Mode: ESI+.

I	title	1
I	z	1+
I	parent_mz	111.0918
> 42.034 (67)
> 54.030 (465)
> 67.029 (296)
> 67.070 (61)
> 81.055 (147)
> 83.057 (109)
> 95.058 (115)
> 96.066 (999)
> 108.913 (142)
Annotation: Composition C6H11N2+; not identified further. Much of the strong signal is not assigned to this ion. Eluted at 2.6 min.

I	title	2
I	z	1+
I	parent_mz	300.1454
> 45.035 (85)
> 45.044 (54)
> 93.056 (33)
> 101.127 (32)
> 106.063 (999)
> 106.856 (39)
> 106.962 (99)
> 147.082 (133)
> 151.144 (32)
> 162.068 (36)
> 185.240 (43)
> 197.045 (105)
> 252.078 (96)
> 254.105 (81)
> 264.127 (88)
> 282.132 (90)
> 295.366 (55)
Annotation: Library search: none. Formula candidates: C14H22NO6+ 0.18. Eluted at 2.6 min.

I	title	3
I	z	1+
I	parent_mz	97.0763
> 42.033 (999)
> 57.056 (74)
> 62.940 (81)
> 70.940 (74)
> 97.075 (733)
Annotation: Ion C5H9N2+, likely [M+H]+ of C5H8N2; structure open. Confidence 0.72. Eluted at 2.6 min.
Annotated peaks: 97.075 = precursor | 42.033 = C2H4N+ (C3H5N lost)
Candidates for C5H8N2 [M+H]+, with the chance of each: 4-iminopentanenitrile, CC(=N)CCC#N 0.06 | 3,5-Dimethylpyrazole, Cc1cc(C)[nH]n1 0.04 | none of these 0.90

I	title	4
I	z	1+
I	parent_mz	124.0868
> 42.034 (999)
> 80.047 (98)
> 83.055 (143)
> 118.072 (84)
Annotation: Ion C6H10N3+, likely [M+H]+ of C6H9N3; structure open. Confidence 0.83. Eluted at 2.7 min.
Annotated peaks: 42.034 = C2H4N+ (C4H6N2 lost)
Candidates for C6H9N3 [M+H]+, with the chance of each: 2,4,6-trimethyl-1,3,5-triazine, Cc1nc(C)nc(C)n1 0.18 | none of these 0.82

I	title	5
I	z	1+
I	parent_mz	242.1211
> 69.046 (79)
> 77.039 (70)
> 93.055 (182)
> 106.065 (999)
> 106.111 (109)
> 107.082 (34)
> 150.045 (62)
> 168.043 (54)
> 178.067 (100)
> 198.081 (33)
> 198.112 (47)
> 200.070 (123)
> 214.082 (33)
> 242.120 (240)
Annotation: Ion C12H20NO2S+, likely [M+H]+ of C12H19NO2S; structure open. This scan alone may not settle the call. Confidence 0.90. Eluted at 2.7 min.
Annotated peaks: 242.120 = precursor | 106.065 = C7H8N+ (C5H12O2S lost) | 77.039 = C6H5+ (C6H15NO2S lost)

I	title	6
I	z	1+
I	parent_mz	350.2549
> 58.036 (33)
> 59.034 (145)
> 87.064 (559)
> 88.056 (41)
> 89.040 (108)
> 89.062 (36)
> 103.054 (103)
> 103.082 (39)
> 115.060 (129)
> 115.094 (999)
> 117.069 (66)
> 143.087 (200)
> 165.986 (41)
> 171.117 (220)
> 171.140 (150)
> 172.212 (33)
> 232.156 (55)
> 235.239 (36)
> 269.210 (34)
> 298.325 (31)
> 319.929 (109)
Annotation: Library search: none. No formula scored well. Low-mass fragments fit 171.117 C13H15+, 103.054 C8H7+. Eluted at 2.7 min.

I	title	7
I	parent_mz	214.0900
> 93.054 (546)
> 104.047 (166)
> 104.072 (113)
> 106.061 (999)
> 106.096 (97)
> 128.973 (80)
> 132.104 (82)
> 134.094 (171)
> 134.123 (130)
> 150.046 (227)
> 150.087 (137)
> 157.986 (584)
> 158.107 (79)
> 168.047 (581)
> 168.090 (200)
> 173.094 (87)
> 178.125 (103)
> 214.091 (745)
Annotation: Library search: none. No formula scored well. Mass differences fit C2H6O to 168.047, HPO3 to 134.123. Low-mass fragments fit 106.096 C3H12N3O+, 93.054 C3H9O3+. Eluted at 2.8 min.

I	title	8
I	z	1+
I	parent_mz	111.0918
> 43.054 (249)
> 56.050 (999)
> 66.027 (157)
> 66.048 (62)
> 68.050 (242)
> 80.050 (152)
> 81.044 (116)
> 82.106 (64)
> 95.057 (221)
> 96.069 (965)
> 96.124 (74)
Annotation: Composition C6H11N2+; not identified further. Class: Azoles. Confidence 1.00. Eluted at 2.9 min.
Annotated peaks: 81.044 = C4H5N2+ (C2H6 lost) | 80.050 = C5H6N+ (CH5N lost) | 68.050 = C4H6N+ (C2H5N lost) | 43.054 = C3H7+ (C3H4N2 lost)

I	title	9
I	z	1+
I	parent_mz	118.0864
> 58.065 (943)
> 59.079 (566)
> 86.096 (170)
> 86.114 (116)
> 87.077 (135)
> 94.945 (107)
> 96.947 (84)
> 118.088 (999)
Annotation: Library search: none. No formula scored well. Mass differences fit C2H4O2 to 58.065. Low-mass fragments fit 86.096 C5H12N+, 58.065 C3H8N+. Commonly read as 86.096 (leucine or isoleucine immonium), though other structures fit. Eluted at 2.9 min.

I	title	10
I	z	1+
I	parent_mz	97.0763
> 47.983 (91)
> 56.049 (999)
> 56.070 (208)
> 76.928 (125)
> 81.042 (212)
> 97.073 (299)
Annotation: Composition C5H9N2+; not identified further. This scan alone may not settle the call. Confidence 0.97. Eluted at 2.9 min.
Annotated peaks: 56.049 = C3H6N+ (C2H3N lost)

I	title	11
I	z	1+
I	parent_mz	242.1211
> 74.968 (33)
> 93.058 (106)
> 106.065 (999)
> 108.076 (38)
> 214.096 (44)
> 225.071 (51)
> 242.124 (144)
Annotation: Best ion formula, uncertain: C12H20NO2S+. This scan alone may not settle the call. Confidence 0.69. Eluted at 3.0 min.
Annotated peaks: 106.065 = C7H8N+ (C5H12O2S lost)

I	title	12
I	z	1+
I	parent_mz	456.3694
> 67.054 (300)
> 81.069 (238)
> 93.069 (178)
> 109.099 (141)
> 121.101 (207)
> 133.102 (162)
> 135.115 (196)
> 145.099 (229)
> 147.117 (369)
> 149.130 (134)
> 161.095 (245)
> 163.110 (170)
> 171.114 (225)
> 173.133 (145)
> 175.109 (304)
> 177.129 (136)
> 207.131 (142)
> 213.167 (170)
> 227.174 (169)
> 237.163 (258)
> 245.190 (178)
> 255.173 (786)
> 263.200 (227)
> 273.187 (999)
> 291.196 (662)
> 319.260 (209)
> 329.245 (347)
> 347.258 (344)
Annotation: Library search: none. No formula scored well. Low-mass fragments fit 173.133 C13H17+, 147.117 C11H15+, 121.101 C9H13+, 81.069 C6H9+, 67.054 C5H7+. Eluted at 3.0 min.

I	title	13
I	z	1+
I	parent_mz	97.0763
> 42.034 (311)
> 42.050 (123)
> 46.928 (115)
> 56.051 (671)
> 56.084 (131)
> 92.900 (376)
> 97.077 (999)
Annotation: Composition C5H9N2+; not identified further. This scan alone may not settle the call. Much of the strong signal is not assigned to this ion. Eluted at 3.1 min.

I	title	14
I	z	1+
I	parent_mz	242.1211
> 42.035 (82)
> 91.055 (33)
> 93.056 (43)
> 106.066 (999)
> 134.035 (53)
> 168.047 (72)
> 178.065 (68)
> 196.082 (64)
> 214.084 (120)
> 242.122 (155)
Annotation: Best ion formula, uncertain: C12H20NO2S+. This spectrum alone may not be enough to confirm it. Confidence 0.70. Eluted at 3.2 min.
Annotated peaks: 242.122 = precursor | 168.047 = C8H10NOS+ (C4H10O lost) | 106.066 = C7H8N+ (C5H12O2S lost)

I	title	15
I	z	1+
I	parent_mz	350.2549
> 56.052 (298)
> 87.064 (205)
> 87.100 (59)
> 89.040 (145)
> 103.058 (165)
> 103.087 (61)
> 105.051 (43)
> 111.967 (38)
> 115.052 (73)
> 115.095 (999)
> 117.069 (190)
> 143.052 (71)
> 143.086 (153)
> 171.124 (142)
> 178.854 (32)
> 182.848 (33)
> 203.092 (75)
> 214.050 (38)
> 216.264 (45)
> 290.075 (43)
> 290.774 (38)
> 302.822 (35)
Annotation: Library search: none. No formula scored well. Low-mass fragments fit 171.124 C7H15N4O+, 143.086 C11H11+, 103.087 C4H11N2O+. Eluted at 3.2 min.

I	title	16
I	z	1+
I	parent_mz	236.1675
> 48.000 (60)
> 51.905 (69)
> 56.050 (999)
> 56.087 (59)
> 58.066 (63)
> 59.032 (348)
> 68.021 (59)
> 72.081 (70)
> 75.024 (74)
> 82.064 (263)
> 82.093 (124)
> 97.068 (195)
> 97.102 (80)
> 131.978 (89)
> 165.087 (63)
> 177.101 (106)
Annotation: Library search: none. No formula scored well. Low-mass fragments fit 72.081 C4H10N+. Eluted at 3.2 min.

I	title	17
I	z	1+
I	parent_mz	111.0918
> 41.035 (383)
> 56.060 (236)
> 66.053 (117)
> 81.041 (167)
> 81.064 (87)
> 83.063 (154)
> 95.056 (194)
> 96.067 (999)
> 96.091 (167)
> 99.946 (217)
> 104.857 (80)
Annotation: Composition C6H11N2+; not identified further. Much of the strong signal is not assigned to this ion. Eluted at 3.3 min.

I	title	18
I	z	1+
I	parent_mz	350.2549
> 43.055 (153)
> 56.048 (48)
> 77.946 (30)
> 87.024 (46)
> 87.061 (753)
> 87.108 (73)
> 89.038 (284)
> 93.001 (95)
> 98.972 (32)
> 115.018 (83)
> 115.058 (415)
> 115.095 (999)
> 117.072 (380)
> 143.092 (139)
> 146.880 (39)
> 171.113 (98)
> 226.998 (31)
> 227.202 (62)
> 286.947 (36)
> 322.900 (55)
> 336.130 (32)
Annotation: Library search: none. No formula scored well. Low-mass fragments fit 143.092 C5H11N4O+, 89.038 C7H5+, 43.055 C3H7+. Eluted at 3.4 min.

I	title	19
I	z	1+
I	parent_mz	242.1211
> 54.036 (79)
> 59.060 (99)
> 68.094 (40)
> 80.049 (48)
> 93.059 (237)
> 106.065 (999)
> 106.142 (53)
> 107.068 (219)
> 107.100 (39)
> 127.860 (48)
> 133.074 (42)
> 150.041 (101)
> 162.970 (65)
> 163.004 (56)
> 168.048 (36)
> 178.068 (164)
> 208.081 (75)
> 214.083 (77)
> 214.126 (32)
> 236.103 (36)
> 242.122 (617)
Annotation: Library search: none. Formula candidates: C12H20NO2S+ 0.26. Low-mass fragments fit 106.065 C7H8N+, 59.060 C2H7N2+. Eluted at 3.5 min.

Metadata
Organism: Mus musculus
Study design: Stool and cecal contents from mice were compared across groups: germ free controls, mice humanized with microbiota from an alcoholic cirrhosis donor, and those also treated with Lactobacillus rhamnosus GG. The study asks how alcohol-associated microbiota and LGG affect gut metabolism.
Sample: method: Q-TOF positive mode, MS/MS, CSH column
Dataset: Metabolomics Workbench ST000321 - GNPS - Effects of LGG on current drinkers gut metabolism
Repository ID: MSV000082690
